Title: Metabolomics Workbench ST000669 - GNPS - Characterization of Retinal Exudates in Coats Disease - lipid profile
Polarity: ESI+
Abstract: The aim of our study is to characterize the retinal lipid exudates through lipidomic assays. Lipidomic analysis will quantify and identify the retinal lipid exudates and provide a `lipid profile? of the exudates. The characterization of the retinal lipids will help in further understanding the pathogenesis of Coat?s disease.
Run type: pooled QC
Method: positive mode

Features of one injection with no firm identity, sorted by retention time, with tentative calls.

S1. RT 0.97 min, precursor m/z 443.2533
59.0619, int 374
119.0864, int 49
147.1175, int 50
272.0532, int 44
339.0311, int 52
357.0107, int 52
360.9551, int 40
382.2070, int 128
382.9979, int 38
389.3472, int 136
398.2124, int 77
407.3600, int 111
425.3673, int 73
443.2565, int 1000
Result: Low-mass fragments fit 147.1175 C11H15+, 119.0864 C9H11+. No formula scored well. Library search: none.

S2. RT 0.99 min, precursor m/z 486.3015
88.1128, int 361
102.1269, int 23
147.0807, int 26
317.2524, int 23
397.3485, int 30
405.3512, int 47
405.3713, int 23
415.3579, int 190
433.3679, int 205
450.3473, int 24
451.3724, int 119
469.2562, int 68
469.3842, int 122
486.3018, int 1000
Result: Low-mass fragments fit 102.1269 C6H16N+, 88.1128 C5H14N+. No formula scored well. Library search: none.

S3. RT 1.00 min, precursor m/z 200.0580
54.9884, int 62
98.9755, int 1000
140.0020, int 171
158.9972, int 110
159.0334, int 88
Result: Probably not a sample metabolite as such: calcium adduct ion, CaC7H14NO3+. Estimated probability 0.58.

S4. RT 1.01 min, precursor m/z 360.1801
105.0338, int 181 C7H5O+
163.0751, int 1000 C10H11O2+
343.1544, int 152 C20H23O5+
Result: [M+NH4]+ of C20H22O5; a weak lead is Di(propylene glycol) dibenzoate, CC(COCC(C)OC(=O)c1ccccc1)OC(=O)c1ccccc1 or something close to it. Estimated probability 0.58.
Chance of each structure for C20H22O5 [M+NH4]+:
- 40% Di(propylene glycol) dibenzoate, CC(COCC(C)OC(=O)c1ccccc1)OC(=O)c1ccccc1
- 8% 3-(3-benzoyloxypropoxy)propyl benzoate, O=C(OCCCOCCCOC(=O)c1ccccc1)c1ccccc1
- 4% 2-(2-benzoyloxypropoxy)propyl benzoate, CC(COC(=O)c1ccccc1)OCC(C)OC(=O)c1ccccc1
- 3% 2-(1-benzoyloxypropan-2-yloxy)propyl benzoate, CC(COC(=O)c1ccccc1)OC(C)COC(=O)c1ccccc1
- 45% other

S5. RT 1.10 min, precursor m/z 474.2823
59.0619, int 333
111.0439, int 85 C6H7O2+
119.0849, int 1000 C9H11+
133.0622, int 127
135.0796, int 136 C9H11O+
161.1324, int 174 C12H17+
177.1240, int 64
181.0977, int 52
261.1118, int 467 C15H17O4+
263.1261, int 403 C15H19O4+
305.1792, int 74
397.1985, int 63 C24H29O5+
439.2476, int 771 C27H35O5+
457.2587, int 337 C27H37O6+
Result: Tentative composition C27H40NO6+. Estimated probability 0.61.

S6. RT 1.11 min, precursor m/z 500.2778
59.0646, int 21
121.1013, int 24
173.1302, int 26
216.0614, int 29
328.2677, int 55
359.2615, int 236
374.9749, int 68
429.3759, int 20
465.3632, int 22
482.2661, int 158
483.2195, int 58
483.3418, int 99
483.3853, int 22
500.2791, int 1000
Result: Tentative composition C25H43NO7P+.

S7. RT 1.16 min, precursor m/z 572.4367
133.0856, int 55 C6H13O3+
221.1477, int 43
229.2179, int 31
239.1628, int 44 C14H23O3+
277.2160, int 29 C18H29O2+
295.2322, int 30
355.2865, int 30
383.3213, int 46
415.2493, int 97
452.2439, int 49
537.3937, int 32
537.4238, int 51
555.4093, int 263 C28H59O10+
572.4341, int 1000 C28H62NO10+ precursor
Result: [M+NH4]+ of C28H58O10; a weak lead is CCCCCCCCCCOCCOCCOCCOCCOCCOCCOCCOCCOCCO or something close to it. Estimated probability 0.50.
Chance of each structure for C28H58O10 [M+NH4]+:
- 40% CCCCCCCCCCOCCOCCOCCOCCOCCOCCOCCOCCOCCO
- 60% other

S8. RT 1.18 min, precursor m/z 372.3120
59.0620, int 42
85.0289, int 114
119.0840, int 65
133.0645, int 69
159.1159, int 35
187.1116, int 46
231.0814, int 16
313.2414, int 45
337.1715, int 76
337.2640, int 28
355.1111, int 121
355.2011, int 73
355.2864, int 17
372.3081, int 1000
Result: Mass differences fit NH3 to 355.2864. Low-mass fragments fit 85.0289 C4H5O2+. No formula scored well. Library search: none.

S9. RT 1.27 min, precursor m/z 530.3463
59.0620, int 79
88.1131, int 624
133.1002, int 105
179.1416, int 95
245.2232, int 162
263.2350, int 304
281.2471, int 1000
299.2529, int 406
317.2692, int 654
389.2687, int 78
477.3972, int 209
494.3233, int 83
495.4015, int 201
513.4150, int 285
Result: Low-mass fragments fit 88.1131 C5H14N+. No formula scored well. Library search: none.

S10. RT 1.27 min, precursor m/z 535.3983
256.9633, int 42
338.1763, int 18
339.2488, int 202 C18H36NaO4+
403.2730, int 14
414.9541, int 107
464.3647, int 21
475.2039, int 10
476.2444, int 11
500.3647, int 8
500.3844, int 34
518.3912, int 24
535.3965, int 1000 C30H56NaO6+ precursor
Result: Likely formula C30H56O6 ([M+Na]+, ion C30H56NaO6+). Another ion of the same compound would help confirm this. Estimated probability 0.75.

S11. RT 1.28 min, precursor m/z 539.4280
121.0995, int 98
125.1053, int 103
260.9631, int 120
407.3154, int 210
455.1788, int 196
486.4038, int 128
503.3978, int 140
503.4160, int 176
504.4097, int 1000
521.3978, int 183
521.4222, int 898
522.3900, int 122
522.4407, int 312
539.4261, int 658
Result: Tentative composition C32H59O6+. This scan alone may not settle the call.

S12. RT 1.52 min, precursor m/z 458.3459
89.0599, int 49
121.0646, int 89 C8H9O+
133.0842, int 81
165.0903, int 91 C10H13O2+
209.1152, int 51
247.2059, int 74 C17H27O+
263.2383, int 39 C18H31O+
291.2324, int 89
315.1792, int 503 C16H27O6+
405.3327, int 39
423.3436, int 53
441.3206, int 945 C25H45O6+
458.3481, int 1000 C25H48NO6+ precursor
Result: Tentative composition C25H48NO6+. Estimated probability 0.67.
Chance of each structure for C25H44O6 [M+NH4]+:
- 21% CCCCCCCCCc1ccc(OCCOCCOCCOCCOCCO)cc1
- 15% CCCCCCC(C)(C)c1ccc(OCCOCCOCCOCCOCCO)cc1
- 64% other

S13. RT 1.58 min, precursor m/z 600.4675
89.0598, int 43 C4H9O2+
133.0852, int 101 C6H13O3+
177.1113, int 58 C8H17O4+
221.1374, int 19 C10H21O5+
371.2293, int 18 C16H35O9+
415.2534, int 357 C18H39O10+
583.4420, int 49 C30H63O10+
600.4659, int 1000 C30H66NO10+ precursor
Result: Likely Polidocanol, CCCCCCCCCCCCOCCOCCOCCOCCOCCOCCOCCOCCOCCO or a close isomer (C30H62O10, [M+NH4]+). Class: Organooxygen compounds. Estimated probability 0.85.
Chance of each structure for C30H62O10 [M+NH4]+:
- 85% Polidocanol, CCCCCCCCCCCCOCCOCCOCCOCCOCCOCCOCCOCCOCCO
- 15% other

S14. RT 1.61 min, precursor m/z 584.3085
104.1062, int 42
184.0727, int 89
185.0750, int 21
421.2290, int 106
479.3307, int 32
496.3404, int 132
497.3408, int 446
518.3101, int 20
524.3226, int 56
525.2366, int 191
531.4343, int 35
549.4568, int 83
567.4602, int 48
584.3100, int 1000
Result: Mass differences fit C3H9N to 525.2366. Low-mass fragments fit 104.1062 C5H14NO+. No formula scored well. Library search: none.

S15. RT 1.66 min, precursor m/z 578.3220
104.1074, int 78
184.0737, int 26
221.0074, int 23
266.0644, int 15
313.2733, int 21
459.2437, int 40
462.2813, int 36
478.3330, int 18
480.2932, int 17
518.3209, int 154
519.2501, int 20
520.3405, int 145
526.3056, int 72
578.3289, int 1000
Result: Mass differences fit C3H9N to 519.2501. Low-mass fragments fit 104.1074 C5H14NO+. Often a marker: 104.1074 (choline); isomers are possible. No formula scored well. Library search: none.
